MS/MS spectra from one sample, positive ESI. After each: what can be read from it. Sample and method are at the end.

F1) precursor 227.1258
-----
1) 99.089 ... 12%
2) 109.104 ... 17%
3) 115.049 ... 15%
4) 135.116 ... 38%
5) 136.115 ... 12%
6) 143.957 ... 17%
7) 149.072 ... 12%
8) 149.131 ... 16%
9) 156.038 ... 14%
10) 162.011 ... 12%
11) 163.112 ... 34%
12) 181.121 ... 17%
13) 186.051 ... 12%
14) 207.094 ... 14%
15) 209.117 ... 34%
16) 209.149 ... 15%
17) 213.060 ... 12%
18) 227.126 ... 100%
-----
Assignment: Precursor loses H2O to 209.117, CH2O2 to 181.121, CH2O2 + H2O to 163.112. Fragment formulas: 209.117 C12H17O3+, 181.121 C11H17O2+, 163.112 C11H15O+, 149.131 C11H17+, 135.116 C10H15+. Best ion formula, uncertain: C12H19O4+. RT = 227 s

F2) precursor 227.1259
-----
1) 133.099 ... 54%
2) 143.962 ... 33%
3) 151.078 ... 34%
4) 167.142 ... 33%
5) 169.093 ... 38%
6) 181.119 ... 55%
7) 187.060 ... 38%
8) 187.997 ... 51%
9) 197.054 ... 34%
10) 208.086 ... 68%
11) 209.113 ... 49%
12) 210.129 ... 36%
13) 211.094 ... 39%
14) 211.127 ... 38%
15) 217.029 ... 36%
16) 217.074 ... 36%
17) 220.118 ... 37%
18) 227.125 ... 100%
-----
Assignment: Best ion formula, uncertain: C12H19O4+. A better scan would help confirm this. Some main peaks are unassigned, so the spectrum may be mixed. RT = 206 s

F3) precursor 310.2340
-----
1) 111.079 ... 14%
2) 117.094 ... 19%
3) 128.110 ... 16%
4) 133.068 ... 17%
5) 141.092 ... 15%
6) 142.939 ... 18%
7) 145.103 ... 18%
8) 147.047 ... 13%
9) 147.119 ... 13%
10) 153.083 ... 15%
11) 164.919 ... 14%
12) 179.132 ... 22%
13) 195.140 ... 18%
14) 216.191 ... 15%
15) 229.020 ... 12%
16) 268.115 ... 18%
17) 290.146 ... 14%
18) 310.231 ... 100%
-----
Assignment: The ion is C16H33NNaO3+. Another ion of the same compound would help confirm this. Some main peaks are unassigned, so the spectrum may be mixed. RT = 316 s

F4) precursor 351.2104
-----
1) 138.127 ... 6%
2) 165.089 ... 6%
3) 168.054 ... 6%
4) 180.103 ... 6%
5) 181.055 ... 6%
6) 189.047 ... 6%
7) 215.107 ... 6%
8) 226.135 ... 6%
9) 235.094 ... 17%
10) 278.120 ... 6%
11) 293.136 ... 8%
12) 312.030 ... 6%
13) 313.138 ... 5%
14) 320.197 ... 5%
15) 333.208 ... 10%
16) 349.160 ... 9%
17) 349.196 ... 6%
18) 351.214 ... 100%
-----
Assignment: Best ion formula, uncertain: C18H32NaO5+. This spectrum alone may not be enough to confirm it. RT = 206 s

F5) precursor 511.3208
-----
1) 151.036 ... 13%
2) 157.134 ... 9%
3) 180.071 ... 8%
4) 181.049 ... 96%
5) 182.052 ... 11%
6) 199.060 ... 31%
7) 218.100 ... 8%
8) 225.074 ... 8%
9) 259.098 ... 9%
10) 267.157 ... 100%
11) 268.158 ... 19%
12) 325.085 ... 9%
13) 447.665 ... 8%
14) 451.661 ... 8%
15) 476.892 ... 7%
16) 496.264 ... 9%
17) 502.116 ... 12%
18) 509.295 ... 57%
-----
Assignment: The ion is C26H48NaO8+. A better scan would help confirm this. Confidence 0.94. RT = 181 s

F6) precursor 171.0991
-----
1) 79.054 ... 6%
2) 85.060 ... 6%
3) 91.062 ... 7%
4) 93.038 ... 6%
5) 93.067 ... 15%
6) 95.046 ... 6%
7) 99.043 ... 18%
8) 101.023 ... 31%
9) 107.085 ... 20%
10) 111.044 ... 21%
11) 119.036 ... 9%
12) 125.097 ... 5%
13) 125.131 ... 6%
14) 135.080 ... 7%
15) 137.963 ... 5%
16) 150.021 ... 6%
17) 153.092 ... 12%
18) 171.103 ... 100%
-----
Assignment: Precursor loses 2 H2O to 135.080. The ion is C9H15O3+. A better scan would help confirm this. RT = 248 s

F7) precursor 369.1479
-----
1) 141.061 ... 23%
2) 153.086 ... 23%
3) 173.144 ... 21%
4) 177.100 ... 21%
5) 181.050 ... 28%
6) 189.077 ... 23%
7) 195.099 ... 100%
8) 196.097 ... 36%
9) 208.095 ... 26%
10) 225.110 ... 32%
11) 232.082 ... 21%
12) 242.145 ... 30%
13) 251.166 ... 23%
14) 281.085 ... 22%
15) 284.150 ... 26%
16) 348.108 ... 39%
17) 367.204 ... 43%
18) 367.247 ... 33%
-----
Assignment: Best ion formula, uncertain: C16H26NaO8+. Another ion of the same compound would help confirm this. Some main peaks are unassigned, so the spectrum may be mixed. RT = 229 s

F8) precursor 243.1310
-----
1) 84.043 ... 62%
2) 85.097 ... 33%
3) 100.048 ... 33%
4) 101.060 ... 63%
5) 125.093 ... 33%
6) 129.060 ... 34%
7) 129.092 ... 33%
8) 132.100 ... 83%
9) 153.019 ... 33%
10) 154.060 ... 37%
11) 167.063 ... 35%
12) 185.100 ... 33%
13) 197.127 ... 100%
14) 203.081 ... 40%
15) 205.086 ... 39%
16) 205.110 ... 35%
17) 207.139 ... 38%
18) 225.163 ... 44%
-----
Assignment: Precursor loses CH2O2 to 197.127. Best ion formula, uncertain: C11H19N2O4+. A better scan would help confirm this. Some main peaks are unassigned, so the spectrum may be mixed. RT = 149 s

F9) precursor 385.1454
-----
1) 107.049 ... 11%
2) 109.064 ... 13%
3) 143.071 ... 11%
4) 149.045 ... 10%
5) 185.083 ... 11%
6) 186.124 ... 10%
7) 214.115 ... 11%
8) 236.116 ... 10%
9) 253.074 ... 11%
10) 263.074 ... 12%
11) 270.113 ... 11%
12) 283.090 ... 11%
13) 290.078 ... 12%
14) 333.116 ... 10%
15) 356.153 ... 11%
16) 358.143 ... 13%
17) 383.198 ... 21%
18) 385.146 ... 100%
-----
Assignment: The ion is C16H26NaO9+. Another ion of the same compound would help confirm this. RT = 202 s

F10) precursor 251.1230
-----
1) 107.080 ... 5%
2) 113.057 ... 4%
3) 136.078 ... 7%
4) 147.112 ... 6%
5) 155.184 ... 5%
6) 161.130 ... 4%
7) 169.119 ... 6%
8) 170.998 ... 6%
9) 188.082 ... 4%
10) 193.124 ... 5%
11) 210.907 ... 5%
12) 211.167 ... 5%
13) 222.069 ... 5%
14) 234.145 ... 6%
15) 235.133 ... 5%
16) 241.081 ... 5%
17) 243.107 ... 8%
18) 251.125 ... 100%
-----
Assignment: Best ion formula, uncertain: C12H20NaO4+. Another ion of the same compound would help confirm this. RT = 283 s

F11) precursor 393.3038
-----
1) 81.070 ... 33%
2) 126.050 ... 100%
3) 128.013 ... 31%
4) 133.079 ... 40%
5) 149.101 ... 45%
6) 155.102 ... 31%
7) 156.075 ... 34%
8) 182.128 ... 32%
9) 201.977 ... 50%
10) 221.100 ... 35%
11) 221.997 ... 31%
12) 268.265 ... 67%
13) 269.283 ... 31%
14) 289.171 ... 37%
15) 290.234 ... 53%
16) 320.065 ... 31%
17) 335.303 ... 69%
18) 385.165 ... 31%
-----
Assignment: Best ion formula, uncertain: C21H42N2NaO3+. Another ion of the same compound would help confirm this. RT = 314 s

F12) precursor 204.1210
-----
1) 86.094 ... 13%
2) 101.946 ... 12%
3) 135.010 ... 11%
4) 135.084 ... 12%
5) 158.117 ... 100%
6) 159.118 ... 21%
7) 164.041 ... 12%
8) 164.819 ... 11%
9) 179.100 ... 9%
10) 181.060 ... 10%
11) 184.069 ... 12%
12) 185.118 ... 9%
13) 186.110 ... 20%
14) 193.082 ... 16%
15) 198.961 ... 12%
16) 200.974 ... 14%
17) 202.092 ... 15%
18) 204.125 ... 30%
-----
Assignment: Precursor loses H2O to 186.110, CH2O2 to 158.117. Assigned ions: 186.110 C9H16NO3+, 158.117 C8H16NO2+. Best ion formula, uncertain: C9H18NO4+. RT = 160 s

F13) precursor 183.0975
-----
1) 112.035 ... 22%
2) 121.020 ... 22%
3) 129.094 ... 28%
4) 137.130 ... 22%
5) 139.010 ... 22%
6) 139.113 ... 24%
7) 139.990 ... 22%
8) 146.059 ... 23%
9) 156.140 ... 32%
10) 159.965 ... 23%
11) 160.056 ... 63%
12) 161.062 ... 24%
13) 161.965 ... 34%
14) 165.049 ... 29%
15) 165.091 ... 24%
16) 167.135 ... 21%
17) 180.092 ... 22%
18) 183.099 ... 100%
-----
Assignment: Best ion formula, uncertain: C6H11N6O+. This spectrum alone may not be enough to confirm it. Some main peaks are unassigned, so the spectrum may be mixed. RT = 206 s

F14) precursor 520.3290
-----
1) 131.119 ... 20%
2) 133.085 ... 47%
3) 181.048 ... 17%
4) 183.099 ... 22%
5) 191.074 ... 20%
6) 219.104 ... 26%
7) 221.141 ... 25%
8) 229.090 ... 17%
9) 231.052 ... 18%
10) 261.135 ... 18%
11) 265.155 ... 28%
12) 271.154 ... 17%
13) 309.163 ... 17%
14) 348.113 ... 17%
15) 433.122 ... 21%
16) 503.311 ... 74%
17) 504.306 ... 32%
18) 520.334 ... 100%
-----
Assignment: Best ion formula, uncertain: C22H50NO12+. A better scan would help confirm this. Confidence 0.71. RT = 165 s

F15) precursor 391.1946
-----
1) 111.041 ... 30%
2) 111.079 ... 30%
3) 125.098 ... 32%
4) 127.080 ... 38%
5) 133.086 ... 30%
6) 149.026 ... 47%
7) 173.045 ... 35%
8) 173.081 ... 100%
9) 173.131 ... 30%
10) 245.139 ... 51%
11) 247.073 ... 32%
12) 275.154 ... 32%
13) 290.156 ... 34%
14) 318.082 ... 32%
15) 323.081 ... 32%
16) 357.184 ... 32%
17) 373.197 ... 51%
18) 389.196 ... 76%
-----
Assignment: Precursor loses C6H10O4 to 245.139. The ion is C18H31O9+. A better scan would help confirm this. RT = 225 s

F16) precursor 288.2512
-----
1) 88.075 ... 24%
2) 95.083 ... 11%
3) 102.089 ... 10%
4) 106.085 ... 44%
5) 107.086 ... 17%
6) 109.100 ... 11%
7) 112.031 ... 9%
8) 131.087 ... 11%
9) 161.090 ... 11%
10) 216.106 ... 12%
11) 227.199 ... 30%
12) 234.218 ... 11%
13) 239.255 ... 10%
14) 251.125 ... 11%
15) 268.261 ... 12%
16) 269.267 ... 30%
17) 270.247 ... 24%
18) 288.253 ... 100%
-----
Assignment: Assigned ions: 227.199 C14H27O2+, 131.087 C10H11+, 106.085 C4H12NO2+, 88.075 C4H10NO+. [M+H]+ of C16H33NO3; a weak lead is Lauryl diethanolamide, CCCCCCCCCCCC(=O)N(CCO)CCO or something close to it. RT = 316 s

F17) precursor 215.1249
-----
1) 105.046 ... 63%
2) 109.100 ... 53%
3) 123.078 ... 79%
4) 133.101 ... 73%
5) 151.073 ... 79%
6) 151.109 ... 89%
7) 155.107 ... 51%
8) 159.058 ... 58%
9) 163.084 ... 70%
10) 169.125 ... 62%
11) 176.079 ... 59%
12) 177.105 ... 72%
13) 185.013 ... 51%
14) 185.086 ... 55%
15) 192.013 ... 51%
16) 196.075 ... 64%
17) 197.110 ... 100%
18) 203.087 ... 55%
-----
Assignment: Precursor loses CH2O2 + H2O to 151.109. Best ion formula, uncertain: C11H19O4+. A better scan would help confirm this. Some main peaks are unassigned, so the spectrum may be mixed. RT = 233 s

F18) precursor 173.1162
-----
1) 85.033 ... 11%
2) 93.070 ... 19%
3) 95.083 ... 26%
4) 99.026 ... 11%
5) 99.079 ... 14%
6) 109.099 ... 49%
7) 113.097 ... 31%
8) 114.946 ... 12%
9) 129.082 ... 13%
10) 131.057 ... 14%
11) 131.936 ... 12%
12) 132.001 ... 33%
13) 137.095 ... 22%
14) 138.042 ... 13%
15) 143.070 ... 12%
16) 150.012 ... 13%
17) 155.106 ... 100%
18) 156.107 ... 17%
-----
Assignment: Precursor loses H2O to 155.106, 2 H2O to 137.095. Fragment formulas: 155.106 C9H15O2+, 113.097 C7H13O+. Best ion formula, uncertain: C9H17O3+. Some main peaks are unassigned, so the spectrum may be mixed. RT = 218 s

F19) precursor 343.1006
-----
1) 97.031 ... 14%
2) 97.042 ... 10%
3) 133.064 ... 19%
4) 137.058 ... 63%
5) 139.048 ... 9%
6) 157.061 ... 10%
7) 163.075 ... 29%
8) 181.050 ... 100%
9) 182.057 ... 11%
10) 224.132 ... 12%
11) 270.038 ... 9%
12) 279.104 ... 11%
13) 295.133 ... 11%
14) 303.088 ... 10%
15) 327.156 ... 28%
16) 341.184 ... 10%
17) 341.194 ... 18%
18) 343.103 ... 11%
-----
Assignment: Precursor loses C6H10O5 to 181.050. Best ion formula, uncertain: C15H19O9+. A better scan would help confirm this. Confidence 0.75. RT = 181 s

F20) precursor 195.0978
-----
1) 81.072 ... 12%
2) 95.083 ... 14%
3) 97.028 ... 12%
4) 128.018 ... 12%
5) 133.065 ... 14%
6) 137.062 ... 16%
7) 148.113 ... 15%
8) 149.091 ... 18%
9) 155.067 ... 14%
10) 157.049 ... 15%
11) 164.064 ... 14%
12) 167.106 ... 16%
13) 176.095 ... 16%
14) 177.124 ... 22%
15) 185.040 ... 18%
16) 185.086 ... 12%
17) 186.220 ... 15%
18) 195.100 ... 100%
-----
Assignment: Best ion formula, uncertain: C9H16NaO3+. Another ion of the same compound would help confirm this. Some main peaks are unassigned, so the spectrum may be mixed. RT = 207 s

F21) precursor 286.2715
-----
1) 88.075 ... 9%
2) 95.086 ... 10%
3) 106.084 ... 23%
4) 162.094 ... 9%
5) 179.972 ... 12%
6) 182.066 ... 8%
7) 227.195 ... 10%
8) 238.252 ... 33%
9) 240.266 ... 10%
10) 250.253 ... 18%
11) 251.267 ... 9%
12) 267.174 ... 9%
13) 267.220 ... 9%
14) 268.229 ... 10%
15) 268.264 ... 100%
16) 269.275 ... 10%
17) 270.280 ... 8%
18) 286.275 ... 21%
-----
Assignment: Precursor loses H2O to 268.264, 2 H2O to 250.253. Fragments: 268.264 C17H34NO+, 238.252 C16H32N+. Ion C17H36NO2+, likely [M+H]+ of C17H35NO2; structure open. Confidence 0.75. RT = 318 s

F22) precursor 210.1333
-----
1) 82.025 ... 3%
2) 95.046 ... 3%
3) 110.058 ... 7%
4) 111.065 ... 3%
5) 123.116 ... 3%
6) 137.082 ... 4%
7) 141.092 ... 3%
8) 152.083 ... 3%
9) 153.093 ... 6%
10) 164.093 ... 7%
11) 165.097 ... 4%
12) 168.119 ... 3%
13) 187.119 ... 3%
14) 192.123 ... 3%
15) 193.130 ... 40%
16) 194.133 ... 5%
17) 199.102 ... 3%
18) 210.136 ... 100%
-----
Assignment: Precursor loses C2H6O to 164.093. Peaks explained: 192.123 C9H14N5+, 164.093 C7H10N5+, 152.083 C7H10N3O+, 137.082 C6H9N4+, 111.065 C4H7N4+. Tentatively minoxidil, N=c1nc(N2CCCCC2)cc(N)n1O (C9H15N5O, [M+H]+). Confidence 0.58. RT = 146 s.
Structure candidates for C9H15N5O [M+H]+, most likely first: 85% minoxidil, N=c1nc(N2CCCCC2)cc(N)n1O | 15% none of these

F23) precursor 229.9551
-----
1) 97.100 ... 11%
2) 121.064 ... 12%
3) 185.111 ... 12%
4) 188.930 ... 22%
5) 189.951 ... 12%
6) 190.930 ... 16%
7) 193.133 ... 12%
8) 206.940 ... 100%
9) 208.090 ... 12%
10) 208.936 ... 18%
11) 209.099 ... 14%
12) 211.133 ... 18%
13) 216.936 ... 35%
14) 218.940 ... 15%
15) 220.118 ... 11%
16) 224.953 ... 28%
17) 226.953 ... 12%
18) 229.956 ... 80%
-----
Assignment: Likely inorganic or metal-containing ion. A better scan would help confirm this. Confidence 0.76. RT = 270 s

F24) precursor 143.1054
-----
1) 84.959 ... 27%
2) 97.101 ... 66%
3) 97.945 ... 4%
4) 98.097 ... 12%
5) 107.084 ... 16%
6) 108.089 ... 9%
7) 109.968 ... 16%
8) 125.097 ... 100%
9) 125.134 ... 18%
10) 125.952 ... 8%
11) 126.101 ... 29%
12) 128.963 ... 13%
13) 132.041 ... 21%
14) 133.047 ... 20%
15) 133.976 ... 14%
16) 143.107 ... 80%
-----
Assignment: Precursor loses H2O to 125.097, CH2O2 to 97.101. Fragments: 125.097 C8H13O+, 107.084 C8H11+, 97.101 C7H13+. Ion C8H15O2+, likely [M+H]+ of C8H14O2; structure open. Confidence 0.79. RT = 205 s.
Structure candidates for C8H14O2 [M+H]+, most likely first: 19% CCCC1CCCC(=O)O1 | 4% 4,5,6-trimethyloxan-2-one, CC1CC(=O)OC(C)C1C | 4% 5-hydroxyoct-3-enal, CCCC(O)C=CCC=O | 73% none of these

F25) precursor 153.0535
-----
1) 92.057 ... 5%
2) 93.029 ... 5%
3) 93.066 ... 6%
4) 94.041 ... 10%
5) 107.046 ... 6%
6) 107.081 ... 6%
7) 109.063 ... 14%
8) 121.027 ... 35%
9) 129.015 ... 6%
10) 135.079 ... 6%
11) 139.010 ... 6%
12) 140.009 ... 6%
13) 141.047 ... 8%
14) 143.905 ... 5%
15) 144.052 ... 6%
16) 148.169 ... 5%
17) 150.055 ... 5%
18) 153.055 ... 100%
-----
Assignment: Precursor loses CH4O to 121.027. Assigned ions: 121.027 C7H5O2+, 109.063 C7H9O+. Best ion formula, uncertain: C8H9O3+. RT = 191 s

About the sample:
Sample origin: Homo sapiens
Mass spectrometer: maXis
Extract: ethanol-water (1:1)
Time: 4 months after first collection (Time2)
Material: hand skin swab
Method: maXis Impact, ESI positive
Study: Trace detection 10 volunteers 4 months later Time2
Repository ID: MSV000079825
